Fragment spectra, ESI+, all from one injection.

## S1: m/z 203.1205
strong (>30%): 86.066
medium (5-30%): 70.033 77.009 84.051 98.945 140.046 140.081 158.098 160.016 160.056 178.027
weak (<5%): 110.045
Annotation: Precursor loses CH3NO to 158.098. Retention time: 30 s.

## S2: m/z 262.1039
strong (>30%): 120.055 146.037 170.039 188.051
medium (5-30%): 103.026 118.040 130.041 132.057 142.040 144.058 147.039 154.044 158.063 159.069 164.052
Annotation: Best ion formula, uncertain: C10H12N7O2+. This scan alone may not settle the call. Retention time: 99 s.

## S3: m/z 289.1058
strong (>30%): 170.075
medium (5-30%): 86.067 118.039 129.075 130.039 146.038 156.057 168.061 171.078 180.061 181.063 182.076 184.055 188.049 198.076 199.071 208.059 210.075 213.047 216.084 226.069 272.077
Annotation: By mass alone: 130.039 C7H4N3+, 118.039 C6H4N3+. Retention time: 146 s.

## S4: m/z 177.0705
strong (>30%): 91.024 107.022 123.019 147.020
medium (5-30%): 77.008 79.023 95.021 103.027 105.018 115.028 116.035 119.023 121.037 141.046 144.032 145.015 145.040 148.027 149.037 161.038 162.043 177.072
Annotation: Unassigned. Retention time: 151 s.

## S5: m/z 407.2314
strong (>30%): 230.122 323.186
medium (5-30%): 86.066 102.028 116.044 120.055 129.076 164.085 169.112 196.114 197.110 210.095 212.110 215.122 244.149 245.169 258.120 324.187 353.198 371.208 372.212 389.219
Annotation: Precursor loses 2 H2O to 371.208, 3 H2O to 353.198. By mass alone: 120.055 C6H6N3+. Retention time: 154 s.

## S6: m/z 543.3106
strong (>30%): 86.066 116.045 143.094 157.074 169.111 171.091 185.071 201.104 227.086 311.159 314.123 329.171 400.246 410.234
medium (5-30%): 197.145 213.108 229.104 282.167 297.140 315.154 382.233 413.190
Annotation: By mass alone: 171.091 C11H11N2+. Retention time: 163 s.

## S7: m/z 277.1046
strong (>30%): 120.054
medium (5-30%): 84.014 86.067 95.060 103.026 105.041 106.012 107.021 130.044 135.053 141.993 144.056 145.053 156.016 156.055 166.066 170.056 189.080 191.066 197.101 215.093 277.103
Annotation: By mass alone: 95.060 C5H7N2+. Retention time: 163 s.

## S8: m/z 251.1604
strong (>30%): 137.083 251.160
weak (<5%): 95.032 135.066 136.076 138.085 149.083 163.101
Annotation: Ranked ion formulas (unconfirmed): C10H23N2O5+ 0.19. Retention time: 164 s.

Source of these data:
Organism: Lactarius fallax
Mass spectrometer: impact HD
Setting: wild collected, mushroom festival, rural
Material: mushroom fruiting body tissue
Extract: methanol
Title: Mount Pisgah Mushrooms 2019 Samples
Repository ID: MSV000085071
